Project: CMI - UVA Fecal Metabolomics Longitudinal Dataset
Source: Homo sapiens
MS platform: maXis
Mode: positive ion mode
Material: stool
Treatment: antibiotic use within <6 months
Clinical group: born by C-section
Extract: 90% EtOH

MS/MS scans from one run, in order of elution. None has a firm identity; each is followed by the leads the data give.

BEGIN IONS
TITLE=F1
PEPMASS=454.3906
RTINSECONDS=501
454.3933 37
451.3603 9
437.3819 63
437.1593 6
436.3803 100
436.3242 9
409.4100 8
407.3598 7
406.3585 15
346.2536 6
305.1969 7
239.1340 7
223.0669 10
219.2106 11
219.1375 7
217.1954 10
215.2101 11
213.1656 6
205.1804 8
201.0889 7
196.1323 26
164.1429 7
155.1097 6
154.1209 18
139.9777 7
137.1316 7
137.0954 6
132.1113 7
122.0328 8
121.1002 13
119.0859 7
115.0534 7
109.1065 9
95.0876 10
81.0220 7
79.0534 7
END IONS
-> Fragments with one fitting formula: 164.1429 C11H18N+, 137.0954 C9H13O+.

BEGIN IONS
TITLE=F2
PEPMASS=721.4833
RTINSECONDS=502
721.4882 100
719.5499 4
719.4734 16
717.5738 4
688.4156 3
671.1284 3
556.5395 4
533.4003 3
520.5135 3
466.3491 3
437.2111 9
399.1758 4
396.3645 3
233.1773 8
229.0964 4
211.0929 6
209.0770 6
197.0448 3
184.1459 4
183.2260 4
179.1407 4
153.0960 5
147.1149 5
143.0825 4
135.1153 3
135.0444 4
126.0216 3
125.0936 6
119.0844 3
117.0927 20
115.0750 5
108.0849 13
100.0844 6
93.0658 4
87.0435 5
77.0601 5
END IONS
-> Fragments with one fitting formula: 115.0750 C6H11O2+, 87.0435 C4H7O2+, 77.0601 C3H9O2+.

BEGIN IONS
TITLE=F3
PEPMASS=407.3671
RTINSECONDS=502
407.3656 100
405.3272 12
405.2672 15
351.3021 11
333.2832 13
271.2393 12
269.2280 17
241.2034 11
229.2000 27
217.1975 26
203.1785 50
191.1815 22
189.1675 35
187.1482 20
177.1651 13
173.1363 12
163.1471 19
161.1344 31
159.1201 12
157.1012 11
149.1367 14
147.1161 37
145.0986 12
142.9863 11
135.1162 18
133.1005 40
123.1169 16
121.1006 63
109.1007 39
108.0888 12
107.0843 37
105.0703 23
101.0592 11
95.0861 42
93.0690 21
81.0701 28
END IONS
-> The ion is C30H47+.

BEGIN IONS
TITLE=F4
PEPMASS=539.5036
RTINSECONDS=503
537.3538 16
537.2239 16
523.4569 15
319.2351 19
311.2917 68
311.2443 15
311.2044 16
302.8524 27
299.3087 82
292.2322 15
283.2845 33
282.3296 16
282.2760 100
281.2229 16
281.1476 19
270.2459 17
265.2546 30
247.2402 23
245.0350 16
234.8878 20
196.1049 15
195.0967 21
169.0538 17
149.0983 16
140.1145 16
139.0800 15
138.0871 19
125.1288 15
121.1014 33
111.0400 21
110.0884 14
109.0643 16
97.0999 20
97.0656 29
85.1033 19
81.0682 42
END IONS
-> Ion formula probably C34H67O4+. A better scan would help confirm this. Much of the strong signal is not assigned to this ion.

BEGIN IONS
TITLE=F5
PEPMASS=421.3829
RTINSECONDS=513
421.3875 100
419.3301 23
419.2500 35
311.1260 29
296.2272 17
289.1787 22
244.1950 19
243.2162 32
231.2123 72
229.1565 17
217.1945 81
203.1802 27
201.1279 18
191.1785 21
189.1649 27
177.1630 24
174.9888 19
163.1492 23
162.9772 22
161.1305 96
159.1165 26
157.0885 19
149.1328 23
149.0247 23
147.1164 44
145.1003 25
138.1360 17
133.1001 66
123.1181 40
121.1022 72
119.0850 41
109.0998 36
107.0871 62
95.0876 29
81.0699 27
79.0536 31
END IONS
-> Fragments with one fitting formula: 159.1165 C12H15+, 149.1328 C11H17+, 147.1164 C11H15+, 119.0850 C9H11+, 81.0699 C6H9+, 79.0536 C6H7+.

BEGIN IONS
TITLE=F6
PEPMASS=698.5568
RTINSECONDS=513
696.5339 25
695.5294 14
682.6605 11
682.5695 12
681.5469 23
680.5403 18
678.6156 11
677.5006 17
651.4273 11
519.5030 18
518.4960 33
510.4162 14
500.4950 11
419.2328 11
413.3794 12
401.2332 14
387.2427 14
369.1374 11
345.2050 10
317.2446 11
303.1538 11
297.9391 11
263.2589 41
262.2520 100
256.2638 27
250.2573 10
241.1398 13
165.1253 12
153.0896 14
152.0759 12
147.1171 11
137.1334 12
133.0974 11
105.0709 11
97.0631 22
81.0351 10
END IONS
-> C40H76NO8+; most likely C40H75NO8 as [M+H]+. No structure assigned.

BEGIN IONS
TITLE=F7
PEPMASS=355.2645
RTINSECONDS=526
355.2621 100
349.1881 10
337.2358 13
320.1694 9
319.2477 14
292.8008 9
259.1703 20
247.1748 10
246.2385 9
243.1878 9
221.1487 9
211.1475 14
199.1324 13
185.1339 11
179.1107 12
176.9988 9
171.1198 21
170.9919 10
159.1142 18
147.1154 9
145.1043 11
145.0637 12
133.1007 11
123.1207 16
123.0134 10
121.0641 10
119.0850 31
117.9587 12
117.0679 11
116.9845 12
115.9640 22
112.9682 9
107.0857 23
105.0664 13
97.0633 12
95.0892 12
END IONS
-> Fragments with one fitting formula: 133.1007 C10H13+, 121.0641 C8H9O+, 119.0850 C9H11+, 107.0857 C8H11+.

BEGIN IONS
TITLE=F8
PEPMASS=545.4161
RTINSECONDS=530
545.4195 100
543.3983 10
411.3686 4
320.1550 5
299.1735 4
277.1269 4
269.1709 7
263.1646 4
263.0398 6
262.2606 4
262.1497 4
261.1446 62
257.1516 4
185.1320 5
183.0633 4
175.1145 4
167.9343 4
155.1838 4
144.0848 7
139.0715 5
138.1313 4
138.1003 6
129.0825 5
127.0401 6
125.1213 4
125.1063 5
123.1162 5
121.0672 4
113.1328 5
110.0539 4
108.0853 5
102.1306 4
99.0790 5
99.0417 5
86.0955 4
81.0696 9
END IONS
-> Fragments with one fitting formula: 123.1162 C9H15+, 113.1328 C8H17+, 81.0696 C6H9+.

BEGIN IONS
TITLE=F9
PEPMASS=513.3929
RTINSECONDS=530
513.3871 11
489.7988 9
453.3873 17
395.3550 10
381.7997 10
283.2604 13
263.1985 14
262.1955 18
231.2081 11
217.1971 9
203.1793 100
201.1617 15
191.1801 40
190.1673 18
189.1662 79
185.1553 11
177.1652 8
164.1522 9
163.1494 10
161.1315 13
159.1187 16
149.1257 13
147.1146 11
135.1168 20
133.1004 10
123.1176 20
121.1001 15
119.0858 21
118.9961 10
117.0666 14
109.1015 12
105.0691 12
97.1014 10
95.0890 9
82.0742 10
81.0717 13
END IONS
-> The ion is C33H53O4+. A better scan would help confirm this.

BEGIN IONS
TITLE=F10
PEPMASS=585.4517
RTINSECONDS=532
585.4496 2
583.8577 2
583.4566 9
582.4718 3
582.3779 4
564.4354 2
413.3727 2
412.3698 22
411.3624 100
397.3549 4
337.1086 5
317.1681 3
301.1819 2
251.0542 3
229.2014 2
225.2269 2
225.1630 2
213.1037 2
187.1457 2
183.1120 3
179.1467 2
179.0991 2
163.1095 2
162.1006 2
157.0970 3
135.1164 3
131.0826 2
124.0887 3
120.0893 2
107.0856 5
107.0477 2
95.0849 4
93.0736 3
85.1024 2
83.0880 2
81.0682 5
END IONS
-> Ion formula probably C37H61O5+.
Peak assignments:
  107.0856 = C8H11+
  411.3624 = C29H47O+
  412.3698 = C29H48O+•
  585.4496 = C37H61O5+ (precursor)

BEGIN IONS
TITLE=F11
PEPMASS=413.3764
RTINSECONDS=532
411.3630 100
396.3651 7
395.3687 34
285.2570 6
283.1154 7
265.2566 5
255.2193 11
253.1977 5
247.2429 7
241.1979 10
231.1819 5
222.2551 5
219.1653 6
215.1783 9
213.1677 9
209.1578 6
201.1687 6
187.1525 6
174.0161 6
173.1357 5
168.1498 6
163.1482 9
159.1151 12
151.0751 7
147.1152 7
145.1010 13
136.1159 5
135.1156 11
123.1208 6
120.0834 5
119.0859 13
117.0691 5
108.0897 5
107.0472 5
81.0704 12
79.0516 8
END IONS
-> Fragments with one fitting formula: 163.1482 C12H19+, 151.0751 C9H11O2+, 145.1010 C11H13+.

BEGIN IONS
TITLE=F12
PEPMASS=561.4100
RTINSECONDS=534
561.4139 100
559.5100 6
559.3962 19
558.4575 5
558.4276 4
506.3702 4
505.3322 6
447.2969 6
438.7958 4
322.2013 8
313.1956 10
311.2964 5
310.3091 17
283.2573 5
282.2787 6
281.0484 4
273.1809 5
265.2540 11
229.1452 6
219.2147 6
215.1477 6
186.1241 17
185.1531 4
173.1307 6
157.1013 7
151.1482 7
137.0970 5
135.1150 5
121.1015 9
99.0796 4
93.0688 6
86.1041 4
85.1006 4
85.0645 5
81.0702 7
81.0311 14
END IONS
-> Fragments with one fitting formula: 157.1013 C12H13+, 151.1482 C11H19+, 121.1015 C9H13+, 85.1006 C6H13+, 85.0645 C5H9O+, 81.0702 C6H9+.

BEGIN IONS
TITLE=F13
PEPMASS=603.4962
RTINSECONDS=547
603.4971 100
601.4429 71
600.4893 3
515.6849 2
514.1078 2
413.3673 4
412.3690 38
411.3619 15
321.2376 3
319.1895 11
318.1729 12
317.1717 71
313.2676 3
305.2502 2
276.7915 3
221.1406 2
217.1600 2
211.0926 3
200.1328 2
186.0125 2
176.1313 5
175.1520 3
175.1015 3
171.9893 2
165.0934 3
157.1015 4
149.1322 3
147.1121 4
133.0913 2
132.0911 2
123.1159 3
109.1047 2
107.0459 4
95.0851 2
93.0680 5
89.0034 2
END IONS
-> Ion formula probably C36H68NaO5+. Another ion of the same compound would help confirm this.

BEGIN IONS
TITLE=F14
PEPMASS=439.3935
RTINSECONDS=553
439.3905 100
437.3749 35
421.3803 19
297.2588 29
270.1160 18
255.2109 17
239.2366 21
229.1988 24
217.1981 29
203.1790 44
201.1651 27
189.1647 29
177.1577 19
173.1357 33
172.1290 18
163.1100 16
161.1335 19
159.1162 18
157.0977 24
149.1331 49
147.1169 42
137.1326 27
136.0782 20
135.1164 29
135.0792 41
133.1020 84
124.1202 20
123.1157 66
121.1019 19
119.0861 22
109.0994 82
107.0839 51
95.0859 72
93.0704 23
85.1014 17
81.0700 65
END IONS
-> The ion is C31H51O+.
